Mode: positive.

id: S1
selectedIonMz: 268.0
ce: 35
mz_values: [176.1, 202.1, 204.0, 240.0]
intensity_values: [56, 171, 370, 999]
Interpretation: Reads as inorganic or metal-containing ion. A better scan would help confirm this. RT 42 s.

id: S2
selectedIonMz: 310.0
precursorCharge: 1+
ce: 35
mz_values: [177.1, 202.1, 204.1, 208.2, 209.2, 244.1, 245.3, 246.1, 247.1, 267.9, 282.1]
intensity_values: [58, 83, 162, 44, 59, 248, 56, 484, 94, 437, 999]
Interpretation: Reads as inorganic or metal-containing ion. A better scan would help confirm this. RT 43 s.

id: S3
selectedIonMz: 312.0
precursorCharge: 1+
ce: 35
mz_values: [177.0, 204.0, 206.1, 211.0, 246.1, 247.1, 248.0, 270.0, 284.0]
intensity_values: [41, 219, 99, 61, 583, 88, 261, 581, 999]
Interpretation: Reads as inorganic or metal-containing ion. A better scan would help confirm this. RT 43 s.

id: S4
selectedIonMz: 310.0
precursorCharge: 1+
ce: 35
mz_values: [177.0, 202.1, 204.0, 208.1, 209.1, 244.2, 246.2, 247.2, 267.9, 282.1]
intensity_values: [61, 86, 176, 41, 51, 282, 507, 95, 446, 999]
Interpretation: Reads as inorganic or metal-containing ion. A better scan would help confirm this. RT 44 s.

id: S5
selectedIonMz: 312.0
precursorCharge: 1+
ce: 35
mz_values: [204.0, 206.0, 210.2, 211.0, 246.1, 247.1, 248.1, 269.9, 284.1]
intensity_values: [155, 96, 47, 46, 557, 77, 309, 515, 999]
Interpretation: Reads as inorganic or metal-containing ion. A better scan would help confirm this. RT 45 s.

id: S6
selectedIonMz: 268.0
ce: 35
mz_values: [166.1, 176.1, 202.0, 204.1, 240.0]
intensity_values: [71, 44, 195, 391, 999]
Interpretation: Reads as inorganic or metal-containing ion. A better scan would help confirm this. RT 45 s.

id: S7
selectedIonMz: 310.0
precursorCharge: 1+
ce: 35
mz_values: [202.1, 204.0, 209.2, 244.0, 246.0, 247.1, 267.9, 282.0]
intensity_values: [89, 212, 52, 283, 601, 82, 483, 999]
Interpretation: Reads as inorganic or metal-containing ion. A better scan would help confirm this. RT 46 s.

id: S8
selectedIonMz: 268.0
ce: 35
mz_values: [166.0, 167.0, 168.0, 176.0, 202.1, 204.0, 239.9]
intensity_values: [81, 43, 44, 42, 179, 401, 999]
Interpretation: Reads as inorganic or metal-containing ion. A better scan would help confirm this. RT 47 s.

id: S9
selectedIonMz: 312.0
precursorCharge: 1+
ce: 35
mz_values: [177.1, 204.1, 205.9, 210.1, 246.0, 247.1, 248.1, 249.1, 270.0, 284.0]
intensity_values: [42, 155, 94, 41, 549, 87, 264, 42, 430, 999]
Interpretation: Reads as inorganic or metal-containing ion. A better scan would help confirm this. RT 48 s.

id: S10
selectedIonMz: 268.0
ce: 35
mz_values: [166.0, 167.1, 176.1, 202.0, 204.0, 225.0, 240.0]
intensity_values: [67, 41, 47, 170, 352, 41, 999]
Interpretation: Reads as inorganic or metal-containing ion. A better scan would help confirm this. RT 48 s.

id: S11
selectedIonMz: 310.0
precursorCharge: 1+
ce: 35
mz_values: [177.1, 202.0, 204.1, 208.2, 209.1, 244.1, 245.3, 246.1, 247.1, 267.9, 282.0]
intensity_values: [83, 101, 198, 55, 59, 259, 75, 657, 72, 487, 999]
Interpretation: Reads as inorganic or metal-containing ion. A better scan would help confirm this. RT 49 s.

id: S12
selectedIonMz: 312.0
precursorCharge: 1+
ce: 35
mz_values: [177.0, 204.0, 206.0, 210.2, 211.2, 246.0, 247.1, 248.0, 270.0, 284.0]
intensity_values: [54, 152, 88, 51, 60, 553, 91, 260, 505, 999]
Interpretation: Reads as inorganic or metal-containing ion. A better scan would help confirm this. RT 49 s.

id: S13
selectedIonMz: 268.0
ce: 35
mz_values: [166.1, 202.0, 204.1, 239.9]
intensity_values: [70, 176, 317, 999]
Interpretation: Reads as inorganic or metal-containing ion. A better scan would help confirm this. RT 50 s.

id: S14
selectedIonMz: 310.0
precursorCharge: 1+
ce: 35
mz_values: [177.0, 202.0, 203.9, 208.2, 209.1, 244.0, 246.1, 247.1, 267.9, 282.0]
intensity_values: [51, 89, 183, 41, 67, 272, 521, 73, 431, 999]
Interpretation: Reads as inorganic or metal-containing ion. A better scan would help confirm this. RT 50 s.

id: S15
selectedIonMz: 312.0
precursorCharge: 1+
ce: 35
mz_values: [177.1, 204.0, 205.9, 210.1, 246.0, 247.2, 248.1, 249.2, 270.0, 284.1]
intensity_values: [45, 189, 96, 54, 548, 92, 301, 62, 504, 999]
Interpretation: Reads as inorganic or metal-containing ion. A better scan would help confirm this. RT 51 s.

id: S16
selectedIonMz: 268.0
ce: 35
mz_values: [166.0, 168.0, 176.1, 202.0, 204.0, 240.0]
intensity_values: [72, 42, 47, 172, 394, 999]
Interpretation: Reads as inorganic or metal-containing ion. RT 51 s.

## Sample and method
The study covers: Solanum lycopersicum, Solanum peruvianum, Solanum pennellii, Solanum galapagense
Mass spectrometer: LTQ-FT (Thermo Fisher Scientific)
Sample: cultivar: LA0372; tissue: fruit; organism: Solanum peruvianum
Study: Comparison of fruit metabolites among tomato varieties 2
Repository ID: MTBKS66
